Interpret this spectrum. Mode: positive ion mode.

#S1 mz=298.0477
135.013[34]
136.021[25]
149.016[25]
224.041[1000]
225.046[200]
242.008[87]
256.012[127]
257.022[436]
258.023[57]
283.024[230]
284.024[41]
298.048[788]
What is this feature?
Ion formula probably C15H12N3S2+. RT 262 s.
Annotated peaks: m/z 298.048 precursor; m/z 283.024 C14H9N3S2+•; m/z 257.022 C13H9N2S2+ (C2H3N lost); m/z 256.012 C13H8N2S2+•; m/z 224.041 C13H8N2S+•

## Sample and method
Instrument: maXis
Method: LC-MS/MS, qTOF maXis II HD
Run type: standard
Material: pesticide standard mix 2
Study: Pesticide standards on the qTOF Maxis II HD in positive and negative ionisation mode. Collected for the EU project 3D-Plant2Cells
Tags: Standards, Pesticides
